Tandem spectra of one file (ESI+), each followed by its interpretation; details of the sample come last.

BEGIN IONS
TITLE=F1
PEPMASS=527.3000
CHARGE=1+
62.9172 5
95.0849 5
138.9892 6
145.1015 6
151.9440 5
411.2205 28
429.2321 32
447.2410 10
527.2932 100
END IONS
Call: By mass alone: 145.1015 C11H13+, 95.0849 C7H11+. Elutes at 4.6 min.

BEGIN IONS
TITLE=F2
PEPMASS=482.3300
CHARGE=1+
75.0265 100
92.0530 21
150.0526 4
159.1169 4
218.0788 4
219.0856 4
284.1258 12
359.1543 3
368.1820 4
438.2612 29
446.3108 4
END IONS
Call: [M+H]+ of C27H47NO4S; a weak lead is CSCCNC(=O)CCC(C)C1CCC2C3C(O)C(O)C4CC(O)CCC4(C)C3CCC12C or something close to it. Likely class: Steroids and steroid derivatives. Elutes at 4.7 min.
Annotated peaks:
- 75.0265 C3H7S+
- 92.0530 C3H10NS+
- 159.1169 C12H15+
- 446.3108 C27H44NO2S+
Ranked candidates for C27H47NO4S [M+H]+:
- CSCCNC(=O)CCC(C)C1CCC2C3C(O)C(O)C4CC(O)CCC4(C)C3CCC12C 41%
- CSCCNC(=O)CCC(C)C1CCC2C3C(O)CC4CC(O)CCC4(C)C3CC(O)C12C 23%
- other 36%

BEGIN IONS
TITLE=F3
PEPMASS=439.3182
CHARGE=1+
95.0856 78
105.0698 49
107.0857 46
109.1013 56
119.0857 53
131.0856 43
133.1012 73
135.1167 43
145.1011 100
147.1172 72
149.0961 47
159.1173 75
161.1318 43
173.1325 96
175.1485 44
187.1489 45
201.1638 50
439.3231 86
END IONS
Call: By mass alone: 173.1325 C13H17+, 159.1173 C12H15+, 149.0961 C10H13O+, 147.1172 C11H15+, 145.1011 C11H13+, 135.1167 C10H15+, 133.1012 C10H13+, 131.0856 C10H11+, 119.0857 C9H11+, 109.1013 C8H13+, 107.0857 C8H11+, 105.0698 C8H9+, 95.0856 C7H11+. Elutes at 4.5 min.

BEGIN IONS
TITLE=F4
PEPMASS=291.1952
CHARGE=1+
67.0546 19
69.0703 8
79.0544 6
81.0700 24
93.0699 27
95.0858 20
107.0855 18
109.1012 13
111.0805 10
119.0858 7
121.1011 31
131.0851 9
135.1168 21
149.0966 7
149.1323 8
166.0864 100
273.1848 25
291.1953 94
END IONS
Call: Ion formula C18H27O3+; adduct and structure open. Elutes at 4.8 min.
Annotated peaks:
- 67.0546 C5H7+
- 69.0703 C5H9+
- 79.0544 C6H7+
- 81.0700 C6H9+
- 93.0699 C7H9+
- 95.0858 C7H11+
- 107.0855 C8H11+
- 109.1012 C8H13+
- 111.0805 C7H11O+
- 119.0858 C9H11+
- 121.1011 C9H13+
- 131.0851 C10H11+
- 135.1168 C10H15+
- 149.0966 C10H13O+
- 149.1323 C11H17+
- 273.1848 C18H25O2+
- 291.1953 C18H27O3+ precursor

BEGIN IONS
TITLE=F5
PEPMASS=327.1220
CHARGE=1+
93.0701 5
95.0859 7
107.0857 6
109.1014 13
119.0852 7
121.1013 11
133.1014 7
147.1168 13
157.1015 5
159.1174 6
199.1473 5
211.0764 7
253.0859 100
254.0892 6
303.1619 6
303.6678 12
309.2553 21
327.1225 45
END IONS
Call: C19H19O5+; most likely C19H18O5 as [M+H]+. No structure assigned. Elutes at 4.6 min.
Annotated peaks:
- 93.0701 C7H9+
- 95.0859 C7H11+
- 107.0857 C8H11+
- 109.1014 C8H13+
- 119.0852 C9H11+
- 121.1013 C9H13+
- 133.1014 C10H13+
- 147.1168 C11H15+
- 157.1015 C12H13+
- 159.1174 C12H15+
- 211.0764 C14H11O2+
- 253.0859 C16H13O3+
- 327.1225 C19H19O5+ precursor

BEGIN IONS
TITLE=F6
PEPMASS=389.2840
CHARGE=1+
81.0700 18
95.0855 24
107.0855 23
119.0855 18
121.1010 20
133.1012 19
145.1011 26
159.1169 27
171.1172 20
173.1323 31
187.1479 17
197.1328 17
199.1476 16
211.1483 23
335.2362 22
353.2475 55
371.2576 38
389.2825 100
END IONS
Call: By mass alone: 173.1323 C13H17+, 171.1172 C13H15+, 159.1169 C12H15+, 145.1011 C11H13+, 133.1012 C10H13+, 121.1010 C9H13+, 119.0855 C9H11+, 107.0855 C8H11+, 95.0855 C7H11+, 81.0700 C6H9+. Elutes at 4.6 min.

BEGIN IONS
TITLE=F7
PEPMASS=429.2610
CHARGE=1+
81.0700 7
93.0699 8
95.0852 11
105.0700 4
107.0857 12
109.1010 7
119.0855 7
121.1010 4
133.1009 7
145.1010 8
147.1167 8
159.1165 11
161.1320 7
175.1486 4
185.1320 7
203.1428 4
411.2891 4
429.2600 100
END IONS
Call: C24H38NaO5+; most likely C24H38O5 as [M+Na]+. No structure assigned. A better scan would help confirm this. Elutes at 4.7 min.
Annotated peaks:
- 81.0700 C6H9+
- 93.0699 C7H9+
- 95.0852 C7H11+
- 105.0700 C8H9+
- 107.0857 C8H11+
- 109.1010 C8H13+
- 119.0855 C9H11+
- 121.1010 C9H13+
- 133.1009 C10H13+
- 145.1010 C11H13+
- 147.1167 C11H15+
- 159.1165 C12H15+
- 161.1320 C12H17+
- 175.1486 C13H19+
- 185.1320 C14H17+
- 203.1428 C14H19O+
- 429.2600 C24H38NaO5+ precursor
Ranked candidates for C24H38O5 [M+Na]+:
- 3-Dehydrocholic acid, CC(CCC(=O)O)C1CCC2C3C(O)CC4CC(=O)CCC4(C)C3CC(O)C12C 11%
- Alfaprostol, COC(=O)CCCC=CCC1C(O)CC(O)C1C#CC(O)CCC1CCCCC1 9%
- 3alpha,6beta,7beta-Trihydroxy-5beta-chol-22-en-24-oic Acid, CC(C=CC(=O)O)C1CCC2C3C(O)C(O)C4CC(O)CCC4(C)C3CCC12C 4%
- other 76%

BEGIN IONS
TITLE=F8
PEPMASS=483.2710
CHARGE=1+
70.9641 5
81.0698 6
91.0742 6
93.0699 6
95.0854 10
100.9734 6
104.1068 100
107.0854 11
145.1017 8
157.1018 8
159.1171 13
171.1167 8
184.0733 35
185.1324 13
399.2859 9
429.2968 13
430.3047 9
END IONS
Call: By mass alone: 171.1167 C13H15+, 159.1171 C12H15+, 157.1018 C12H13+, 145.1017 C11H13+, 107.0854 C8H11+, 104.1068 C5H14NO+, 95.0854 C7H11+, 93.0699 C7H9+, 81.0698 C6H9+. Elutes at 4.5 min.

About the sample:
Species: Mus musculus
Acquired on: Q Exactive
Run details: strain: C57BL/6N; time: day 62; treatment: heat-killed Mycobacterium vaccae immunization (vs vehicle); setting: normal light:dark cycle; latitude and longitude as deposited: 40.10 N, 107.25 W; material: feces; method: C18 reverse phase, positive mode, Q Exactive; social defeat: SD
Dataset: ONR Primary - Stool
MassIVE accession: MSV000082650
